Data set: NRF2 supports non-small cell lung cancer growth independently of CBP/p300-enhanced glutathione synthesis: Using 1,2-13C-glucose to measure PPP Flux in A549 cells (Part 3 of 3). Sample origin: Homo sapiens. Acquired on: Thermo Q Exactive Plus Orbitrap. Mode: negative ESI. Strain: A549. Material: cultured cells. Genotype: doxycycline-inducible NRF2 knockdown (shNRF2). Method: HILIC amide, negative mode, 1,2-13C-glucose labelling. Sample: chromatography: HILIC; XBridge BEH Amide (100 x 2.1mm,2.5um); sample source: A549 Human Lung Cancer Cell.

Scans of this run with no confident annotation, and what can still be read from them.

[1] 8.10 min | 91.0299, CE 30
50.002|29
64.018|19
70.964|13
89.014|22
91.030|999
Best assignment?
C5H3N2-; most likely C5H4N2 as [M-H]-. No structure assigned.
Peak assignments: 50.002: C3N- (loss of C2H3N); 64.018: C4H2N- (loss of HCN); 91.030: C5H3N2- precursor
Ranked candidates for C5H4N2 [M-H]-: Pyrrole-2-carbonitrile, N#Cc1ccc[nH]1 (0.25); 1H-pyrrole-3-carbonitrile, N#Cc1cc[nH]c1 (0.08); none of these (0.67)

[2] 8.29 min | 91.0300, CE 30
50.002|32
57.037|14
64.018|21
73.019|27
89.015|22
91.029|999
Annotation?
Composition C5H3N2-; not identified further. A better scan would help confirm this.

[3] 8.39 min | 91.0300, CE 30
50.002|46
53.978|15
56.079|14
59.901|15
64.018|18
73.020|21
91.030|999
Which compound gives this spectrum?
Composition C5H3N2-; not identified further. A better scan would help confirm this.

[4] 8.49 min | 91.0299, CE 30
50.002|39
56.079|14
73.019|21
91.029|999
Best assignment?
C5H3N2-; most likely C5H4N2 as [M-H]-. No structure assigned. A better scan would help confirm this.
Peak assignments: 50.002: C3N- (loss of C2H3N); 91.029: C5H3N2- precursor
Ranked candidates for C5H4N2 [M-H]-: Pyrrole-2-carbonitrile, N#Cc1ccc[nH]1 (0.31); 1H-pyrrole-3-carbonitrile, N#Cc1cc[nH]c1 (0.05); pent-2-enedinitrile, N#CC=CCC#N (0.03); none of these (0.61)

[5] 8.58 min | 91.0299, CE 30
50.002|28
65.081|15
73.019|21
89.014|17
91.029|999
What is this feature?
Best ion formula, uncertain: C5H3N2-. A better scan would help confirm this.

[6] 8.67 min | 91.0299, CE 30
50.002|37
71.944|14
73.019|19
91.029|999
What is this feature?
C5H3N2-; most likely C5H4N2 as [M-H]-. No structure assigned. A better scan would help confirm this.
Peak assignments: 50.002: C3N- (loss of C2H3N); 91.029: C5H3N2- precursor
Ranked candidates for C5H4N2 [M-H]-: Pyrrole-2-carbonitrile, N#Cc1ccc[nH]1 (0.31); 1H-pyrrole-3-carbonitrile, N#Cc1cc[nH]c1 (0.05); pent-2-enedinitrile, N#CC=CCC#N (0.03); none of these (0.61)

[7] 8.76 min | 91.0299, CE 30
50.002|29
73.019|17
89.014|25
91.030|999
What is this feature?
Best ion formula, uncertain: C5H3N2-. A better scan would help confirm this.

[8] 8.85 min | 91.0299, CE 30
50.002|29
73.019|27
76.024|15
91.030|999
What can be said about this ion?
Composition C5H3N2-; not identified further. A better scan would help confirm this.

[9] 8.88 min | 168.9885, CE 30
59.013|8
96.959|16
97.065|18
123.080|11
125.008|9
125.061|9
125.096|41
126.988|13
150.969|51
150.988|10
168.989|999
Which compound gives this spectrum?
Reads as inorganic or metal-containing ion. A better scan would help confirm this.

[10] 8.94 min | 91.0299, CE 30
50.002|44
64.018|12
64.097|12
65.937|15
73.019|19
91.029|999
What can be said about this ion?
C5H3N2-; most likely C5H4N2 as [M-H]-. No structure assigned. A better scan would help confirm this.
Peak assignments: 50.002: C3N- (loss of C2H3N); 64.018: C4H2N- (loss of HCN); 91.029: C5H3N2- precursor
Ranked candidates for C5H4N2 [M-H]-: Pyrrole-2-carbonitrile, N#Cc1ccc[nH]1 (0.31); 1H-pyrrole-3-carbonitrile, N#Cc1cc[nH]c1 (0.05); pent-2-enedinitrile, N#CC=CCC#N (0.03); none of these (0.61)

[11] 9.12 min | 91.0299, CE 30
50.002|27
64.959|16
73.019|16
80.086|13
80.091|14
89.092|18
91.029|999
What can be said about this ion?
Best ion formula, uncertain: C5H3N2-. A better scan would help confirm this.

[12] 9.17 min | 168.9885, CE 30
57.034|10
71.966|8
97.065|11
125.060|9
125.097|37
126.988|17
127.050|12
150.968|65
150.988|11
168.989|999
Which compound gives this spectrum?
Reads as inorganic or metal-containing ion. A better scan would help confirm this.

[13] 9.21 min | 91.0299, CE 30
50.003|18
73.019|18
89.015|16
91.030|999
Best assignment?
Best ion formula, uncertain: C5H3N2-. A better scan would help confirm this.

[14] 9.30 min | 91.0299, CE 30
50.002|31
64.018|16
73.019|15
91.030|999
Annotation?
C5H3N2-; most likely C5H4N2 as [M-H]-. No structure assigned. A better scan would help confirm this.
Peak assignments: 50.002: C3N- (loss of C2H3N); 64.018: C4H2N- (loss of HCN); 91.030: C5H3N2- precursor
Ranked candidates for C5H4N2 [M-H]-: Pyrrole-2-carbonitrile, N#Cc1ccc[nH]1 (0.21); 1H-pyrrole-3-carbonitrile, N#Cc1cc[nH]c1 (0.09); none of these (0.70)

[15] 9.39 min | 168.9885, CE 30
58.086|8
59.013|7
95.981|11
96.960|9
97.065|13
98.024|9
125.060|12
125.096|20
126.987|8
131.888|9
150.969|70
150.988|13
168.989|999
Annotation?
Reads as inorganic or metal-containing ion. A better scan would help confirm this.

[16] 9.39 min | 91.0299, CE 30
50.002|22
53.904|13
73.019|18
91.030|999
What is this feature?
Composition C5H3N2-; not identified further. A better scan would help confirm this.

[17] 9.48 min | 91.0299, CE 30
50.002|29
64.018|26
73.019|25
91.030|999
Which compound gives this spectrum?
C5H3N2-; most likely C5H4N2 as [M-H]-. No structure assigned. A better scan would help confirm this.
Peak assignments: 50.002: C3N- (loss of C2H3N); 64.018: C4H2N- (loss of HCN); 91.030: C5H3N2- precursor
Ranked candidates for C5H4N2 [M-H]-: Pyrrole-2-carbonitrile, N#Cc1ccc[nH]1 (0.31); 1H-pyrrole-3-carbonitrile, N#Cc1cc[nH]c1 (0.05); pent-2-enedinitrile, N#CC=CCC#N (0.03); none of these (0.61)

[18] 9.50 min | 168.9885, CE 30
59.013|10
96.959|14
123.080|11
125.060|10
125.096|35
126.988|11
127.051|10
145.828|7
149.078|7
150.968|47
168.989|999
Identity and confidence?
Reads as inorganic or metal-containing ion. A better scan would help confirm this.

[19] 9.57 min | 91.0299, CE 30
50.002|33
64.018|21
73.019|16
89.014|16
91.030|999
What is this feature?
Best ion formula, uncertain: C5H3N2-.
Peak assignments: 50.002: C3N- (loss of C2H3N); 64.018: C4H2N- (loss of HCN); 91.030: C5H3N2- precursor
Ranked candidates for C5H4N2 [M-H]-: Pyrrole-2-carbonitrile, N#Cc1ccc[nH]1 (0.26); pent-2-enedinitrile, N#CC=CCC#N (0.06); 1H-pyrrole-3-carbonitrile, N#Cc1cc[nH]c1 (0.05); none of these (0.63)

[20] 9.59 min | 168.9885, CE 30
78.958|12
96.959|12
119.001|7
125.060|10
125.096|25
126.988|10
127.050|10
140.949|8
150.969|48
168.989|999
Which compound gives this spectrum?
Reads as inorganic or metal-containing ion. A better scan would help confirm this.

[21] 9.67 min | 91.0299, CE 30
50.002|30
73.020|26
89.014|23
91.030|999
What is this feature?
Composition C5H3N2-; not identified further. A better scan would help confirm this.

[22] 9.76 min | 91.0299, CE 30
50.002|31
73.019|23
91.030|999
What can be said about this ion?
C5H3N2-; most likely C5H4N2 as [M-H]-. No structure assigned. A better scan would help confirm this.
Peak assignments: 50.002: C3N- (loss of C2H3N); 91.030: C5H3N2- precursor
Ranked candidates for C5H4N2 [M-H]-: Pyrrole-2-carbonitrile, N#Cc1ccc[nH]1 (0.31); 1H-pyrrole-3-carbonitrile, N#Cc1cc[nH]c1 (0.05); pent-2-enedinitrile, N#CC=CCC#N (0.03); none of these (0.61)

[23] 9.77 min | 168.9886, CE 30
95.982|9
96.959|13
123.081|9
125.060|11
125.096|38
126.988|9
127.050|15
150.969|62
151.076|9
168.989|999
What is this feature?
Reads as inorganic or metal-containing ion. A better scan would help confirm this.

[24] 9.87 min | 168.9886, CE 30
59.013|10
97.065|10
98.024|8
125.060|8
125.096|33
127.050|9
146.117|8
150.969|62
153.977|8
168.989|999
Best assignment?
Reads as inorganic or metal-containing ion. A better scan would help confirm this.

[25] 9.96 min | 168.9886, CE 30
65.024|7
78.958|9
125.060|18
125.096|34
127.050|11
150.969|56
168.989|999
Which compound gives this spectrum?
Reads as inorganic or metal-containing ion.
